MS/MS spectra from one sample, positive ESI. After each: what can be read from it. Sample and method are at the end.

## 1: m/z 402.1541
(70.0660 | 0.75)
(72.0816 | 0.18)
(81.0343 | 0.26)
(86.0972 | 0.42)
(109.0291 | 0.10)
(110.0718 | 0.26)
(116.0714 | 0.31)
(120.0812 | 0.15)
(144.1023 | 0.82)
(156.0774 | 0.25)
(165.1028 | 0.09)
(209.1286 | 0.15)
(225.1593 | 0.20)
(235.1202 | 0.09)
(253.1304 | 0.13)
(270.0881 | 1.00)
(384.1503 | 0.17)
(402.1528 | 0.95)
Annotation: Low-mass fragments fit 165.1028 C9H13N2O+, 156.0774 C6H10N3O2+, 144.1023 C7H14NO2+, 120.0812 C8H10N+, 116.0714 C5H10NO2+, 110.0718 C5H8N3+, 109.0291 C6H5O2+, 86.0972 C5H12N+, 81.0343 C5H5O+, 72.0816 C4H10N+, 70.0660 C4H8N+. No confident formula. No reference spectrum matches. tR 454 s.

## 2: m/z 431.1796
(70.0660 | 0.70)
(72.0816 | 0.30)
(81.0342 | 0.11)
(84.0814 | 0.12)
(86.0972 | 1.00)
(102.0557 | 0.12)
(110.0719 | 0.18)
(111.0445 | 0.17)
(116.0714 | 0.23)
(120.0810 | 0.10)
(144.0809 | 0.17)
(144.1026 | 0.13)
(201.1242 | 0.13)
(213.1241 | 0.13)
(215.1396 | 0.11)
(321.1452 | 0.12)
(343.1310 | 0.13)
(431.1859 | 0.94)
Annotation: Low-mass fragments fit 144.1026 C7H14NO2+, 144.0809 C10H10N+, 120.0810 C8H10N+, 116.0714 C5H10NO2+, 111.0445 C6H7O2+, 110.0719 C5H8N3+, 102.0557 C4H8NO2+, 86.0972 C5H12N+, 84.0814 C5H10N+, 81.0342 C5H5O+, 72.0816 C4H10N+, 70.0660 C4H8N+. No confident formula. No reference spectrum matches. tR 455 s.

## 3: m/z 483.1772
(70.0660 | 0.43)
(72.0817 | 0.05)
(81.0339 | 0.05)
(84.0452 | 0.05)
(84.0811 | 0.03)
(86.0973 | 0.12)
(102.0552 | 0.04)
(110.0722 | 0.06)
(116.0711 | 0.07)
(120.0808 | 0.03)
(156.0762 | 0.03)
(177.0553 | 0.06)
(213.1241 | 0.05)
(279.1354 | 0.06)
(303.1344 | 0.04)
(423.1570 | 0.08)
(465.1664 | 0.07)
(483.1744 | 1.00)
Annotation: Low-mass fragments fit 120.0808 C8H10N+, 116.0711 C5H10NO2+, 110.0722 C5H8N3+, 102.0552 C4H8NO2+, 86.0973 C5H12N+, 84.0811 C5H10N+, 84.0452 C4H6NO+, 81.0339 C5H5O+, 70.0660 C4H8N+. Tentative formulas, best first: C26H23N6O4+ 0.37. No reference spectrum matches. tR 457 s.

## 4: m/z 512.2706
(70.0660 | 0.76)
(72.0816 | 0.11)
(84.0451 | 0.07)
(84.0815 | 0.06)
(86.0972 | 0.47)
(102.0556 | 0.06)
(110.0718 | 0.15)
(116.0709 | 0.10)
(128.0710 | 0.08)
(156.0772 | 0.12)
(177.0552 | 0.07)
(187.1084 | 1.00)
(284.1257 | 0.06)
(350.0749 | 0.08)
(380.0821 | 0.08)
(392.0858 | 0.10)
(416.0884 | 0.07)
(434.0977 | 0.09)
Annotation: Low-mass fragments fit 156.0772 C6H10N3O2+, 128.0710 C6H10NO2+, 116.0709 C5H10NO2+, 110.0718 C5H8N3+, 102.0556 C4H8NO2+, 86.0972 C5H12N+, 84.0815 C5H10N+, 84.0451 C4H6NO+, 72.0816 C4H10N+, 70.0660 C4H8N+. No confident formula. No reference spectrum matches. tR 453 s.

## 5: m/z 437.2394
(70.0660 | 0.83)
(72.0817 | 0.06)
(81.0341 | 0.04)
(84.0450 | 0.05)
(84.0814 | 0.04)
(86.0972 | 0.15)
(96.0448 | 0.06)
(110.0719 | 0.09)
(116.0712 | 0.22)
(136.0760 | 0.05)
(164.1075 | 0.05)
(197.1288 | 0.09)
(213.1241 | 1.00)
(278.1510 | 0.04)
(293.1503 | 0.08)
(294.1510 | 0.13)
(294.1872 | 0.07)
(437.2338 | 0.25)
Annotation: Ion C21H33N4O6+, likely [M+H]+ of C21H32N4O6; structure open. Class: Polypeptides. Estimated probability 0.87. tR 455 s.
Assigned peaks: m/z 70.0660 C4H8N+; m/z 72.0817 C4H10N+; m/z 81.0341 C5H5O+; m/z 84.0450 C4H6NO+; m/z 84.0814 C5H10N+; m/z 86.0972 C5H12N+; m/z 96.0448 C5H6NO+; m/z 110.0719 C5H8N3+; m/z 116.0712 C5H10NO2+; m/z 136.0760 C8H10NO+; m/z 164.1075 C10H14NO+; m/z 197.1288 C10H17N2O2+; m/z 213.1241 C10H17N2O3+; m/z 278.1510 C14H20N3O3+ (loss of C7H13NO3); m/z 293.1503 C15H21N2O4+ (loss of C6H12N2O2); m/z 294.1510 C19H20NO2+ (loss of C2H13N3O4); m/z 294.1872 C20H24NO+ (loss of CH9N3O5)

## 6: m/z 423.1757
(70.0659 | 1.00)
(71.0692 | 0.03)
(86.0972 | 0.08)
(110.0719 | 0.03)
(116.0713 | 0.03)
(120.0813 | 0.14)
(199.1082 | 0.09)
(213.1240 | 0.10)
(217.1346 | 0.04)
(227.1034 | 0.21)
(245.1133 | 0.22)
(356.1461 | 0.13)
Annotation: Low-mass fragments fit 120.0813 C8H10N+, 86.0972 C5H12N+, 70.0659 C4H8N+. No confident formula. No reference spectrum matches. tR 457 s.

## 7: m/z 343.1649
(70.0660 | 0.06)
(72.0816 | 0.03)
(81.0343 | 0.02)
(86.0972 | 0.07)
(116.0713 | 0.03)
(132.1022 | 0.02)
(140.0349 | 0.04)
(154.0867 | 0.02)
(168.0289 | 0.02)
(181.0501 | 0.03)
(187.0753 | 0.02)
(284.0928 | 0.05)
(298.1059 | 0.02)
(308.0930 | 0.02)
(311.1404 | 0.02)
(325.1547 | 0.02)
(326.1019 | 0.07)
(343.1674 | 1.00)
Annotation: Best ion formula, uncertain: C19H23N2O4+. Estimated probability 0.72. tR 455 s.
Assigned peaks: m/z 70.0660 C4H8N+; m/z 72.0816 C4H10N+; m/z 81.0343 C5H5O+; m/z 86.0972 C5H12N+; m/z 116.0713 C5H10NO2+; m/z 132.1022 C6H14NO2+; m/z 140.0349 C6H6NO3+; m/z 154.0867 C8H12NO2+ (loss of C11H11NO2); m/z 181.0501 C9H9O4+ (loss of C10H14N2); m/z 187.0753 C12H11O2+ (loss of C7H12N2O2); m/z 284.0928 C16H14NO4+ (loss of C3H9N); m/z 311.1404 C18H19N2O3+ (loss of CH4O); m/z 343.1674 C19H23N2O4+ precursor

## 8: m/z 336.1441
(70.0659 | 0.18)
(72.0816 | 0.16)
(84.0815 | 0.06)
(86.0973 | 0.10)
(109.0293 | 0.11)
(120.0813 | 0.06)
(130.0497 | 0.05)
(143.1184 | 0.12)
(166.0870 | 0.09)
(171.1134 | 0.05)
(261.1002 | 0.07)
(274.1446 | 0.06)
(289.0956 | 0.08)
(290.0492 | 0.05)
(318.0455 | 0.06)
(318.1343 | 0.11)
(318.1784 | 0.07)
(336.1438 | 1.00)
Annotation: Best ion formula, uncertain: C17H22NO6+. Estimated probability 0.77. tR 457 s.
Assigned peaks: m/z 70.0659 C4H8N+; m/z 72.0816 C4H10N+; m/z 84.0815 C5H10N+; m/z 86.0973 C5H12N+; m/z 109.0293 C6H5O2+; m/z 120.0813 C8H10N+; m/z 130.0497 C5H8NO3+; m/z 166.0870 C9H12NO2+ (loss of C8H10O4); m/z 261.1002 C14H15NO4+•; m/z 274.1446 C16H20NO3+ (loss of CH2O3); m/z 289.0956 C15H15NO5+•; m/z 318.1343 C17H20NO5+ (loss of H2O); m/z 336.1438 C17H22NO6+ precursor

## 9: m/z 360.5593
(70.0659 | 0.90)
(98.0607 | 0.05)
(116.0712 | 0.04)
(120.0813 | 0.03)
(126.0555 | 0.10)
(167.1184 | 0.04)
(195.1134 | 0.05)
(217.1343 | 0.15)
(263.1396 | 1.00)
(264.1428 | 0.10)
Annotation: Low-mass fragments fit 126.0555 C6H8NO2+, 98.0607 C5H8NO+, 70.0659 C4H8N+. No confident formula. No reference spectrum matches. tR 453 s.

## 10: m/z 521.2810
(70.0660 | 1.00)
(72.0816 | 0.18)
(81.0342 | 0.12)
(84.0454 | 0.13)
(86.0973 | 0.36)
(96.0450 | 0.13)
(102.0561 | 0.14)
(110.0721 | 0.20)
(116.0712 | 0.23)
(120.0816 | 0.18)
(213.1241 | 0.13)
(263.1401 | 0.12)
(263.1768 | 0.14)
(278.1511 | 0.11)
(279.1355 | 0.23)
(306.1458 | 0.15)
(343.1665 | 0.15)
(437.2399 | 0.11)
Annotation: Low-mass fragments fit 120.0816 C8H10N+, 116.0712 C5H10NO2+, 110.0721 C5H8N3+, 96.0450 C5H6NO+, 86.0973 C5H12N+, 81.0342 C5H5O+, 72.0816 C4H10N+, 70.0660 C4H8N+. Tentative formulas, best first: C22H41N4O10+ 0.13. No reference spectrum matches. tR 454 s.

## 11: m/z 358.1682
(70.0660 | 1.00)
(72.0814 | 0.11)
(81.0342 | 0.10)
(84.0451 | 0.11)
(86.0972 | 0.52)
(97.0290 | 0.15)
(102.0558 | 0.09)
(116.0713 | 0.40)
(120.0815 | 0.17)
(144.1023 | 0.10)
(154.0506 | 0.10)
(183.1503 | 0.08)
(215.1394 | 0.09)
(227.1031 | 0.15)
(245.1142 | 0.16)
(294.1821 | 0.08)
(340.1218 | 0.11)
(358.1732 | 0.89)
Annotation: Low-mass fragments fit 154.0506 C7H8NO3+, 144.1023 C7H14NO2+, 120.0815 C8H10N+, 116.0713 C5H10NO2+, 102.0558 C4H8NO2+, 97.0290 C5H5O2+, 86.0972 C5H12N+, 84.0451 C4H6NO+, 81.0342 C5H5O+, 72.0814 C4H10N+, 70.0660 C4H8N+. No confident formula. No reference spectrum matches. tR 457 s.

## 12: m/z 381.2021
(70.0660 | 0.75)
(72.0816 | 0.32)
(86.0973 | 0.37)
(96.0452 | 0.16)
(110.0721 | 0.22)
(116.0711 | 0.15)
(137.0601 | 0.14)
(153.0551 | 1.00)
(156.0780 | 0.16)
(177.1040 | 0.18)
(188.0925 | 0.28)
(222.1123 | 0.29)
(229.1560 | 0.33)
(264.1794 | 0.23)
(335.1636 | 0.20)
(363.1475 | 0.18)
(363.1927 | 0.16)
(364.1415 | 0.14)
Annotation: Best ion formula, uncertain: C19H29N2O6+. Estimated probability 0.72. tR 455 s.
Assigned peaks: m/z 70.0660 C4H8N+; m/z 72.0816 C4H10N+; m/z 86.0973 C5H12N+; m/z 96.0452 C5H6NO+; m/z 116.0711 C5H10NO2+; m/z 137.0601 C8H9O2+; m/z 153.0551 C8H9O3+; m/z 177.1040 C10H13N2O+; m/z 188.0925 C8H14NO4+ (loss of C11H15NO2); m/z 229.1560 C11H21N2O3+ (loss of C8H8O3); m/z 363.1927 C19H27N2O5+ (loss of H2O)

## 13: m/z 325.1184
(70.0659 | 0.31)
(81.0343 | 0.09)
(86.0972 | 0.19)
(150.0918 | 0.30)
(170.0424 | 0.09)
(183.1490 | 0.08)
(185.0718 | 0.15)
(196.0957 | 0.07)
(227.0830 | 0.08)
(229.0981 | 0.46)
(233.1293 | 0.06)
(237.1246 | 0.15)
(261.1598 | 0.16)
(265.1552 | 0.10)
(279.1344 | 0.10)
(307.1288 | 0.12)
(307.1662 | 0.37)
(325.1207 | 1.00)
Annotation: Low-mass fragments fit 150.0918 C9H12NO+, 86.0972 C5H12N+, 81.0343 C5H5O+, 70.0659 C4H8N+. No confident formula. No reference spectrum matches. tR 453 s.

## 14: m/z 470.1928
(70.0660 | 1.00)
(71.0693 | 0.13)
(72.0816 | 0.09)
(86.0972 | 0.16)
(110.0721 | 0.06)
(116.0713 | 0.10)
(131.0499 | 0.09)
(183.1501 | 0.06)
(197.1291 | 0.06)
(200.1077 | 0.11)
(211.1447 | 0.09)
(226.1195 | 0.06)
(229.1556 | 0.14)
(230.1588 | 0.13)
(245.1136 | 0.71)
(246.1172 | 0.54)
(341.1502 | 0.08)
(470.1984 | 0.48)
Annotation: Low-mass fragments fit 116.0713 C5H10NO2+, 110.0721 C5H8N3+, 86.0972 C5H12N+, 72.0816 C4H10N+, 70.0660 C4H8N+. No confident formula. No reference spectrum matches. tR 454 s.

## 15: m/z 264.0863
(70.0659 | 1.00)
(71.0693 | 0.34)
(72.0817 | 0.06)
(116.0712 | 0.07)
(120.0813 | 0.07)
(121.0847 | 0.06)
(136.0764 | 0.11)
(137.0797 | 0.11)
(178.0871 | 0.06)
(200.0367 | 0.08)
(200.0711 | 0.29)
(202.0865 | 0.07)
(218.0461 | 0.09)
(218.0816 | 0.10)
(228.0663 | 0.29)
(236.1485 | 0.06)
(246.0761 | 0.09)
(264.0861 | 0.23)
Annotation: Ion C13H14NO5+, likely [M+H]+ of C13H13NO5; structure open. Estimated probability 0.86. tR 453 s.
Assigned peaks: m/z 70.0659 C4H8N+ (loss of C9H6O5); m/z 116.0712 C5H10NO2+ (loss of C8H4O3); m/z 120.0813 C8H10N+ (loss of C5H4O5); m/z 136.0764 C8H10NO+ (loss of C5H4O4); m/z 178.0871 C10H12NO2+ (loss of C3H2O3); m/z 200.0711 C12H10NO2+ (loss of CH2O2 + H2O); m/z 202.0865 C12H12NO2+ (loss of CH2O3); m/z 218.0461 C11H8NO4+ (loss of C2H6O); m/z 218.0816 C12H12NO3+ (loss of CH2O2); m/z 228.0663 C13H10NO3+ (loss of 2 H2O); m/z 264.0861 C13H14NO5+ precursor

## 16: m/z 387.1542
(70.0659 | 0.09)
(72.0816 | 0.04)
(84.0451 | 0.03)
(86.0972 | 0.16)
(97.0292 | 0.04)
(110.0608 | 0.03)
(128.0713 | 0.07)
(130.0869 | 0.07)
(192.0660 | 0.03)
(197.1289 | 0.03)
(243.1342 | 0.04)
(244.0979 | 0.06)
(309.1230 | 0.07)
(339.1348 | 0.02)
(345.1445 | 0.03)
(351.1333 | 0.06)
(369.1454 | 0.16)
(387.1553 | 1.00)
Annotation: Losses from the precursor: H2O to 369.1454, C2H2O to 345.1445. Low-mass fragments fit 130.0869 C6H12NO2+, 128.0713 C6H10NO2+, 110.0608 C6H8NO+, 97.0292 C5H5O2+, 86.0972 C5H12N+, 84.0451 C4H6NO+, 72.0816 C4H10N+, 70.0659 C4H8N+. Tentative formulas, best first: C20H23N2O6+ 0.47. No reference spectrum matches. tR 456 s.

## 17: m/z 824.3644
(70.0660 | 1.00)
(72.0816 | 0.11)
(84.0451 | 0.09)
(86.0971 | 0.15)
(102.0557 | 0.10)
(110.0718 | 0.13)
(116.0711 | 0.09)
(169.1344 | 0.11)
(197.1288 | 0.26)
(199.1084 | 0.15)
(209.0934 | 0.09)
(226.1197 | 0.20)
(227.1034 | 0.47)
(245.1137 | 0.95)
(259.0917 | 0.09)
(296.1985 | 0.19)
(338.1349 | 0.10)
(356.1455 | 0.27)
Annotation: Low-mass fragments fit 169.1344 C9H17N2O+, 116.0711 C5H10NO2+, 110.0718 C5H8N3+, 102.0557 C4H8NO2+, 86.0971 C5H12N+, 84.0451 C4H6NO+, 72.0816 C4H10N+, 70.0660 C4H8N+. No confident formula. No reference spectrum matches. tR 457 s.

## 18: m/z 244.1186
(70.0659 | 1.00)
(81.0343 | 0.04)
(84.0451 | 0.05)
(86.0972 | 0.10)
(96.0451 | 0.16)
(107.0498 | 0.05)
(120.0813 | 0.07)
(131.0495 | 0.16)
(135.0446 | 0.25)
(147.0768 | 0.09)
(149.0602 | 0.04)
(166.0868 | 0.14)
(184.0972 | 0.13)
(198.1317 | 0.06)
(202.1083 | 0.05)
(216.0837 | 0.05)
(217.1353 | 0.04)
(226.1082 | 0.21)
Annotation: Ion C11H18NO5+, likely [M+H]+ of C11H17NO5; structure open. Estimated probability 0.82. tR 455 s.
Assigned peaks: m/z 70.0659 C4H8N+ (loss of C7H10O5); m/z 81.0343 C5H5O+ (loss of C6H13NO4); m/z 84.0451 C4H6NO+ (loss of C7H12O4); m/z 86.0972 C5H12N+ (loss of C6H6O5); m/z 96.0451 C5H6NO+ (loss of C6H12O4); m/z 107.0498 C7H7O+ (loss of C4H11NO4); m/z 120.0813 C8H10N+ (loss of C3H8O5); m/z 131.0495 C9H7O+ (loss of C2H11NO4); m/z 135.0446 C8H7O2+ (loss of C3H11NO3); m/z 166.0868 C9H12NO2+ (loss of C2H6O3); m/z 184.0972 C9H14NO3+ (loss of C2H4O2); m/z 202.1083 C9H16NO4+ (loss of C2H2O); m/z 226.1082 C11H16NO4+ (loss of H2O)

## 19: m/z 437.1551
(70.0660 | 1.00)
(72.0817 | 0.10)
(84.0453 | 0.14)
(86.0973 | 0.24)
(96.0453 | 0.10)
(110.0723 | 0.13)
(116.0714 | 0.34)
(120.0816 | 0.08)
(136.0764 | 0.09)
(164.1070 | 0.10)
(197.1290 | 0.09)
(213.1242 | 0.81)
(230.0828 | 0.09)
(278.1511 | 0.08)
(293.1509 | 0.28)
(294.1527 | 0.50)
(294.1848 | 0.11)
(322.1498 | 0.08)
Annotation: Low-mass fragments fit 136.0764 C8H10NO+, 120.0816 C8H10N+, 116.0714 C5H10NO2+, 110.0723 C5H8N3+, 96.0453 C5H6NO+, 86.0973 C5H12N+, 84.0453 C4H6NO+. No confident formula. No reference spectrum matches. tR 454 s.

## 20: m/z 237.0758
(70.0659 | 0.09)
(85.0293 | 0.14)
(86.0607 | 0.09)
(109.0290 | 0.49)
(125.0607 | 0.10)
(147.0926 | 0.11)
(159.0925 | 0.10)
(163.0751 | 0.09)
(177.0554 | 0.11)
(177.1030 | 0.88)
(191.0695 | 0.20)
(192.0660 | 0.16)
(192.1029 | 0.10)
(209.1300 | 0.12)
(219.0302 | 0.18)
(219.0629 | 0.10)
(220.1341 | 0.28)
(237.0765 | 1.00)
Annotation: Losses from the precursor: C2H4O2 to 177.0554, C2H2O3 to 163.0751. Low-mass fragments fit 125.0607 C7H9O2+, 109.0290 C6H5O2+, 86.0607 C4H8NO+, 85.0293 C4H5O2+, 70.0659 C4H8N+. No confident formula. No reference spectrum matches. tR 457 s.

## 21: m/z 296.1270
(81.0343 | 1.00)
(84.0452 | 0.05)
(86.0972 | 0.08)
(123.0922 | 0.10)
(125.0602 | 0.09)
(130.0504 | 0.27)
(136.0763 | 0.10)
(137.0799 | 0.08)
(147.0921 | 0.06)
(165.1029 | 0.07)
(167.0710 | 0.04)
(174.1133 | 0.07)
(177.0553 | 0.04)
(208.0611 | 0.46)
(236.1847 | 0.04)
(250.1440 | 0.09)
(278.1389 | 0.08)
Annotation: Low-mass fragments fit 174.1133 C8H16NO3+, 165.1029 C9H13N2O+, 147.0921 C9H11N2+, 136.0763 C8H10NO+, 130.0504 C5H8NO3+, 125.0602 C7H9O2+, 123.0922 C7H11N2+, 86.0972 C5H12N+, 84.0452 C4H6NO+, 81.0343 C5H5O+. No confident formula. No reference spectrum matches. tR 453 s.

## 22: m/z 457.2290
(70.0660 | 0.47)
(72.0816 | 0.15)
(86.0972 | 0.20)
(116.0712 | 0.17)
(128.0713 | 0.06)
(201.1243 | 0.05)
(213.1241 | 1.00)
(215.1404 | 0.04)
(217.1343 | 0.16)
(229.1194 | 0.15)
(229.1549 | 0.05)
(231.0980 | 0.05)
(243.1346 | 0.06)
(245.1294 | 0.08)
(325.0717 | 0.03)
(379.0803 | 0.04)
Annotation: Best ion formula, uncertain: C20H33N4O8+. Estimated probability 0.56. tR 456 s.
Assigned peaks: m/z 70.0660 C4H8N+; m/z 72.0816 C4H10N+; m/z 86.0972 C5H12N+; m/z 116.0712 C5H10NO2+; m/z 128.0713 C6H10NO2+; m/z 201.1243 C9H17N2O3+; m/z 213.1241 C10H17N2O3+; m/z 217.1343 C13H17N2O+; m/z 229.1194 C10H17N2O4+; m/z 229.1549 C11H21N2O3+; m/z 231.0980 C9H15N2O5+; m/z 243.1346 C11H19N2O4+; m/z 245.1294 C14H17N2O2+

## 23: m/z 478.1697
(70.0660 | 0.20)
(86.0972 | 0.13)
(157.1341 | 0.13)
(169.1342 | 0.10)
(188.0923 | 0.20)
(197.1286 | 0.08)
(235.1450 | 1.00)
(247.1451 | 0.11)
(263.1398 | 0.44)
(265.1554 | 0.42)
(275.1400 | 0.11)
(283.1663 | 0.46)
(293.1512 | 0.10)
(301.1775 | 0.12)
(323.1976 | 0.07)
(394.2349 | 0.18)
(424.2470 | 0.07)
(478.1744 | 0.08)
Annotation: Low-mass fragments fit 169.1342 C9H17N2O+, 157.1341 C8H17N2O+, 86.0972 C5H12N+, 70.0660 C4H8N+. No confident formula. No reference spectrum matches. tR 454 s.

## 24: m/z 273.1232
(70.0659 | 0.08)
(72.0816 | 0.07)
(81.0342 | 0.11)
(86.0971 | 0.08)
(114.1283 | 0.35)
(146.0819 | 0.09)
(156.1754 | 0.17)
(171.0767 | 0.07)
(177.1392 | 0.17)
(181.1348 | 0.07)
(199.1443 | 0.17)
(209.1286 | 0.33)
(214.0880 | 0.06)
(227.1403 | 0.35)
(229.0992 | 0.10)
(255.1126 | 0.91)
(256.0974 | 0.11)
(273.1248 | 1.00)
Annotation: The ion is C15H17N2O3+. tR 454 s.

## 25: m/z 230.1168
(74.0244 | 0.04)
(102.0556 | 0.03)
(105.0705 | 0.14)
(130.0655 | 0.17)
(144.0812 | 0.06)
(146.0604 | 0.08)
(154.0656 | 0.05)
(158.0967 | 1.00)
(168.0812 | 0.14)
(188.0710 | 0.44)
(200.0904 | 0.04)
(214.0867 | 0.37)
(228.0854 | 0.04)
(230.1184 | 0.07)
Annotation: Losses from the precursor: C3H6 to 188.0710. Low-mass fragments fit 158.0967 C11H12N+, 146.0604 C9H8NO+, 144.0812 C10H10N+, 130.0655 C9H8N+, 105.0705 C8H9+. Tentative formulas, best first: C14H16NO2+ 0.44. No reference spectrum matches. tR 455 s.

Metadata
Source given for the study: cereal vinegar sediment (food)
Instrument: Q Exactive HF-X
Run details: material: cereal vinegar sediment; extract: 80% methanol; method: positive mode, HSS T3, Q Exactive HF-X
Project: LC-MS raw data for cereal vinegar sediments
